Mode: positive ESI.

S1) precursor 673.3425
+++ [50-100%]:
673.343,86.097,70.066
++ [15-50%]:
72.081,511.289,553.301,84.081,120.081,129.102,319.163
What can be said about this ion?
Mass differences fit C6H10O5 to 511.289. Assigned ions: 129.102 C6H13N2O+, 120.081 C8H10N+, 86.097 C5H12N+, 84.081 C5H10N+, 72.081 C4H10N+, 70.066 C4H8N+. Best ion formula, uncertain: C32H50N4NaO10+. It comes off at 3.4 min.

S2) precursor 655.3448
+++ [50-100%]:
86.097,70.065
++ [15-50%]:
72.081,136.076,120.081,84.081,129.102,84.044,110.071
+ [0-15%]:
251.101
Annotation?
Best ion formula, uncertain: C31H48N6NaO8+. Another ion of the same compound would help confirm this. It comes off at 3.4 min.

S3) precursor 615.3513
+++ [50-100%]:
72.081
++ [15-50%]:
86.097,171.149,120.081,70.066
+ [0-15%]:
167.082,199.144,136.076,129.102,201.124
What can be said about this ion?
Fragment formulas: 171.149 C9H19N2O+, 86.097 C5H12N+, 72.081 C4H10N+. Best ion formula, uncertain: C31H47N6O7+. It comes off at 3.4 min.

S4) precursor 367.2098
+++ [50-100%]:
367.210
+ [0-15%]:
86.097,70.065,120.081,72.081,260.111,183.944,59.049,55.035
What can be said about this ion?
Fragments with one fitting formula: 120.081 C8H10N+, 86.097 C5H12N+, 72.081 C4H10N+, 70.065 C4H8N+, 59.049 C3H7O+. No formula scored well. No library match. It comes off at 3.5 min.

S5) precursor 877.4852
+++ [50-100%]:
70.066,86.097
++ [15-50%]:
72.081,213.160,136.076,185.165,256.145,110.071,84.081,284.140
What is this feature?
Tentatively Spinorphin, CC(C)CC(N)C(=O)NC(C(=O)NC(C(=O)NC(Cc1ccc(O)cc1)C(=O)N1CCCC1C(=O)NC(Cc1c[nH]c2ccccc12)C(=O)NC(C(=O)O)C(C)O)C(C)C)C(C)C or a related isomer (C45H64N8O10, [M+H]+). It comes off at 3.6 min.
Chance of each structure for C45H64N8O10 [M+H]+: Spinorphin, CC(C)CC(N)C(=O)NC(C(=O)NC(C(=O)NC(Cc1ccc(O)cc1)C(=O)N1CCCC1C(=O)NC(Cc1c[nH]c2ccccc12)C(=O)NC(C(=O)O)C(C)O)C(C)C)C(C)C: 68%; something else: 32%

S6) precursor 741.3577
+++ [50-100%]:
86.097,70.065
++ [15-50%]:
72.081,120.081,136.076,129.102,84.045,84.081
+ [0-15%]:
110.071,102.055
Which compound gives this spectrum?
Fragments with one fitting formula: 136.076 C8H10NO+, 129.102 C6H13N2O+, 120.081 C8H10N+, 86.097 C5H12N+, 84.081 C5H10N+, 84.045 C4H6NO+, 72.081 C4H10N+, 70.065 C4H8N+. No formula scored well. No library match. It comes off at 3.6 min.

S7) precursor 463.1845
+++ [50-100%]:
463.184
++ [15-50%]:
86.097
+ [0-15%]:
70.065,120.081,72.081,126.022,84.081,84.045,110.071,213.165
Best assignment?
Peaks explained: 120.081 C8H10N+, 86.097 C5H12N+, 84.081 C5H10N+, 84.045 C4H6NO+, 72.081 C4H10N+, 70.065 C4H8N+. Tentatively Diferuloyl putrescine, COc1cc(C=CC(=O)NCCCCNC(=O)C=Cc2ccc(O)c(OC)c2)ccc1O (C24H28N2O6, [M+Na]+). Class: Cinnamic acids and derivatives. It comes off at 3.6 min.
Chance of each structure for C24H28N2O6 [M+Na]+: Diferuloyl putrescine, COc1cc(C=CC(=O)NCCCCNC(=O)C=Cc2ccc(O)c(OC)c2)ccc1O: 65%; COc1ccc(C=CC(=O)NCCCCNC(=O)C=Cc2ccc(OC)c(O)c2)cc1O: 5%; something else: 30%

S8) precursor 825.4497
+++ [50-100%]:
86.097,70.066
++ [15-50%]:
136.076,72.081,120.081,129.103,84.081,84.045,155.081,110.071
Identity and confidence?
Best ion formula, uncertain: C41H61N8O10+. This scan alone may not settle the call. It comes off at 3.6 min.

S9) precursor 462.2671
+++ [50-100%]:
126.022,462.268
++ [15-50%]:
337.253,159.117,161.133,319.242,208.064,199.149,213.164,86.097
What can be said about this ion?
Best ion formula, uncertain: C26H40NO4S+. It comes off at 3.7 min.

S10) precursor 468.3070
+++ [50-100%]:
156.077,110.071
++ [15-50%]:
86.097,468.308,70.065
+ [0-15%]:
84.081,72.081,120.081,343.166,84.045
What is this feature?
Best ion formula, uncertain: C24H42N3O6+. This scan alone may not settle the call. It comes off at 3.7 min.

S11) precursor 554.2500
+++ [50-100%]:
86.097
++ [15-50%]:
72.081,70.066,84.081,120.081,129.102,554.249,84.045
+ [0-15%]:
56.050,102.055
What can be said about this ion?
Fragments with one fitting formula: 120.081 C8H10N+, 102.055 C4H8NO2+, 86.097 C5H12N+, 84.081 C5H10N+, 84.045 C4H6NO+, 72.081 C4H10N+, 70.066 C4H8N+, 56.050 C3H6N+. Ranked ion formulas (unconfirmed): C29H36N3O8+ (score 0.35, explains 100%). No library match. It comes off at 3.8 min.

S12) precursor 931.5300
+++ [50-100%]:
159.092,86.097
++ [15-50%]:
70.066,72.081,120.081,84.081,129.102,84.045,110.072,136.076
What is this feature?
Fragments with one fitting formula: 159.092 C10H11N2+, 129.102 C6H13N2O+, 120.081 C8H10N+, 86.097 C5H12N+, 84.081 C5H10N+, 84.045 C4H6NO+, 72.081 C4H10N+, 70.066 C4H8N+. No formula scored well. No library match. It comes off at 3.8 min.

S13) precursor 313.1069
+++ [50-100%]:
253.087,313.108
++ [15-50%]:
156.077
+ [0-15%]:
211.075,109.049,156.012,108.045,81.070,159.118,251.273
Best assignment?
Mass differences fit C2H4O2 to 253.087. Fragments with one fitting formula: 156.077 C6H10N3O2+, 108.045 C6H6NO+. No formula scored well. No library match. It comes off at 3.8 min.

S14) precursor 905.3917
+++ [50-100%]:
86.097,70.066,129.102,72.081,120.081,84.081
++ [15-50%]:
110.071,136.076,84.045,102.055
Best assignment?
Fragments with one fitting formula: 136.076 C8H10NO+, 129.102 C6H13N2O+, 120.081 C8H10N+, 110.071 C5H8N3+, 86.097 C5H12N+, 84.081 C5H10N+, 72.081 C4H10N+, 70.066 C4H8N+. No formula scored well. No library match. It comes off at 3.9 min.

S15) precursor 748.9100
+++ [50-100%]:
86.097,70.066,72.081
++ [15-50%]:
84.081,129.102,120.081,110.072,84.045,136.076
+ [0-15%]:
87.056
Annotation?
Fragments with one fitting formula: 129.102 C6H13N2O+, 120.081 C8H10N+, 110.072 C5H8N3+, 86.097 C5H12N+, 84.081 C5H10N+, 84.045 C4H6NO+, 72.081 C4H10N+, 70.066 C4H8N+. No formula scored well. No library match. It comes off at 3.9 min.

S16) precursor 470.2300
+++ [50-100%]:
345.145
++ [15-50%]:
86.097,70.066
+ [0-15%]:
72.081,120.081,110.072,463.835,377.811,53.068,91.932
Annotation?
Fragments with one fitting formula: 120.081 C8H10N+, 110.072 C5H8N3+, 86.097 C5H12N+, 72.081 C4H10N+, 70.066 C4H8N+. Ranked ion formulas (unconfirmed): C26H28N7O2+ (score 0.11, explains 73%). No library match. It comes off at 4.0 min.

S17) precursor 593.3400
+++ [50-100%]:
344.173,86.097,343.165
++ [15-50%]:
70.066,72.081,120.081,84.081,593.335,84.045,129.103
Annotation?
Fragments with one fitting formula: 129.103 C6H13N2O+, 120.081 C8H10N+, 86.097 C5H12N+, 84.081 C5H10N+, 84.045 C4H6NO+, 72.081 C4H10N+, 70.066 C4H8N+. No formula scored well. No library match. It comes off at 4.0 min.

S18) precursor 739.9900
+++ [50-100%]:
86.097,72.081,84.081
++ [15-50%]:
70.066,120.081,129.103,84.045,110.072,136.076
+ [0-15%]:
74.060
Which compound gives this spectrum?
Fragments with one fitting formula: 129.103 C6H13N2O+, 120.081 C8H10N+, 110.072 C5H8N3+, 86.097 C5H12N+, 84.081 C5H10N+, 84.045 C4H6NO+, 72.081 C4H10N+, 70.066 C4H8N+. No formula scored well. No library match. It comes off at 4.0 min.

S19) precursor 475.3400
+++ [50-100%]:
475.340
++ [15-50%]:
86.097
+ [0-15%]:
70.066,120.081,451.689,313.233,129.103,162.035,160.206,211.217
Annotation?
Fragments with one fitting formula: 129.103 C6H13N2O+, 120.081 C8H10N+, 86.097 C5H12N+, 70.066 C4H8N+. No formula scored well. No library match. It comes off at 4.0 min.

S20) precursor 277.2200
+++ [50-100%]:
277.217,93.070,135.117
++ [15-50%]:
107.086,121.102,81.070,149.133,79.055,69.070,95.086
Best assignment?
Fragments with one fitting formula: 69.070 C5H9+. Ranked ion formulas (unconfirmed): C15H33O2S+ (score 0.10, explains 93%). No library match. It comes off at 4.0 min.

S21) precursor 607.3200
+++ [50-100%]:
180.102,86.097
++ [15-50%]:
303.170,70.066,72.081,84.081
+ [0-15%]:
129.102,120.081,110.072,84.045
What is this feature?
Fragments with one fitting formula: 129.102 C6H13N2O+, 120.081 C8H10N+, 110.072 C5H8N3+, 86.097 C5H12N+, 84.081 C5H10N+, 84.045 C4H6NO+, 72.081 C4H10N+, 70.066 C4H8N+. No formula scored well. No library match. It comes off at 4.1 min.

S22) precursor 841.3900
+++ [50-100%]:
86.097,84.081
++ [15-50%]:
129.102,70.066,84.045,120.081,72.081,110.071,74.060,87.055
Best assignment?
Fragments with one fitting formula: 129.102 C6H13N2O+, 120.081 C8H10N+, 110.071 C5H8N3+, 86.097 C5H12N+, 84.081 C5H10N+, 84.045 C4H6NO+, 72.081 C4H10N+, 70.066 C4H8N+. No formula scored well. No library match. It comes off at 4.1 min.

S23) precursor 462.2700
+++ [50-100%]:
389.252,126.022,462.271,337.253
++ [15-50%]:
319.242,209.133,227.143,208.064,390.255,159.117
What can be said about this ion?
Fragments with one fitting formula: 159.117 C12H15+. No formula scored well. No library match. It comes off at 4.2 min.

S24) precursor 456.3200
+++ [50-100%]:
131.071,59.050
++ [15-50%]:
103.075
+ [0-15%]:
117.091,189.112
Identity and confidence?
Fragments with one fitting formula: 131.071 C6H11O3+, 117.091 C6H13O2+, 103.075 C5H11O2+, 59.050 C3H7O+. No formula scored well. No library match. It comes off at 4.2 min.

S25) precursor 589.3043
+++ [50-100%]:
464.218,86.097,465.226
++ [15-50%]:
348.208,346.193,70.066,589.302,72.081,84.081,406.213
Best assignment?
Ion C33H41N4O6+, likely [M+H]+ of C33H40N4O6; structure open. Class: Tetrapyrroles and derivatives. This scan alone may not settle the call. It comes off at 4.3 min.

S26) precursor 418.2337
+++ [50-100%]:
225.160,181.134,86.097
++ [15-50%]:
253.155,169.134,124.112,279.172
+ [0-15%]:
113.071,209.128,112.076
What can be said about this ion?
Ranked ion formulas (unconfirmed): C22H32N3O5+ (score 0.61, explains 97%). The first would be C22H31N3O5 as [M+H]+. Assuming C22H32N3O5+: fragments: 225.160 C12H21N2O2+, 181.134 C10H17N2O+. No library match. It comes off at 4.3 min.

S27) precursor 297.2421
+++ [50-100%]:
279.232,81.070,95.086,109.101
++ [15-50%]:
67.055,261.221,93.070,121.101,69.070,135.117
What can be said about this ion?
Mass differences fit H2O to 279.232, 2 H2O to 261.221. Fragments: 279.232 C18H31O2+, 261.221 C18H29O+, 109.101 C8H13+, 95.086 C7H11+, 81.070 C6H9+, 67.055 C5H7+. A weak lead: FA 18:1;O2, C18H34O4, [M+H-H2O]+. It comes off at 4.3 min.

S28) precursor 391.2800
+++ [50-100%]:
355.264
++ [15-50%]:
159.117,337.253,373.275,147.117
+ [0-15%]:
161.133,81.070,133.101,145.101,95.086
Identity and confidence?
Fragments with one fitting formula: 161.133 C12H17+, 159.117 C12H15+, 147.117 C11H15+, 145.101 C11H13+, 133.101 C10H13+, 95.086 C7H11+, 81.070 C6H9+. No formula scored well. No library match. It comes off at 4.5 min.

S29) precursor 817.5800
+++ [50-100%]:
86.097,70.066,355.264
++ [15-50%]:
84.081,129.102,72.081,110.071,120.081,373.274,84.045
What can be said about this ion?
Fragments with one fitting formula: 129.102 C6H13N2O+, 120.081 C8H10N+, 110.071 C5H8N3+, 86.097 C5H12N+, 84.081 C5H10N+, 84.045 C4H6NO+, 72.081 C4H10N+, 70.066 C4H8N+. No formula scored well. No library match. It comes off at 4.5 min.

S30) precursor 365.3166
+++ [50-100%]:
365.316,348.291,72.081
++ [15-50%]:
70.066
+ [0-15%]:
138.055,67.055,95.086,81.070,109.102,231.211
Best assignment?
Mass differences fit NH3 to 348.291. Assigned ions: 348.291 C22H38NO2+, 138.055 C7H8NO2+, 72.081 C4H10N+, 70.066 C4H8N+. A weak lead: FA 18:3;O amide of putrescine, C22H40N2O2, [M+H]+. It comes off at 4.5 min.

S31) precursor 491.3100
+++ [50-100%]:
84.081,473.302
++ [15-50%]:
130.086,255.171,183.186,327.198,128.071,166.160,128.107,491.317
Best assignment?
Best ion formula, uncertain: C27H43N2O6+. It comes off at 4.6 min.

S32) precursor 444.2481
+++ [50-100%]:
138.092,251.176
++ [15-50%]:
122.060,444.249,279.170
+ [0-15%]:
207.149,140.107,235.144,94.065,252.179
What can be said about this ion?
Fragments with one fitting formula: 140.107 C8H14NO+, 138.092 C8H12NO+, 122.060 C7H8NO+. Ranked ion formulas (unconfirmed): C24H34N3O5+ (score 0.09, explains 91%). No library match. It comes off at 4.7 min.

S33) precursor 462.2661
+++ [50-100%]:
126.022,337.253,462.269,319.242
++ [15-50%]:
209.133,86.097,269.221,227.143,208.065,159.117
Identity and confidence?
Fragments: 337.253 C24H33O+, 319.242 C24H31+, 209.133 C16H17+, 126.022 C2H8NO3S+. Best ion formula, uncertain: C26H40NO4S+. It comes off at 4.7 min.

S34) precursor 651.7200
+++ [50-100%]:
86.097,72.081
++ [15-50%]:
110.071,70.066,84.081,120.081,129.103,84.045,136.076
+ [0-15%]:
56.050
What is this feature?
Fragments with one fitting formula: 129.103 C6H13N2O+, 120.081 C8H10N+, 110.071 C5H8N3+, 86.097 C5H12N+, 84.081 C5H10N+, 84.045 C4H6NO+, 72.081 C4H10N+, 70.066 C4H8N+. No formula scored well. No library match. It comes off at 4.8 min.

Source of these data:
Source: Mus musculus
Instrument: Q Exactive
Preparation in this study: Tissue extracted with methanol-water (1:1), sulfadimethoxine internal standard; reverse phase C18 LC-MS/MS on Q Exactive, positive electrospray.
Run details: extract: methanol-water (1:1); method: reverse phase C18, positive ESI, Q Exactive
Title: ABX 3D Mouse Plates 1-16
Keywords: 3DMouse
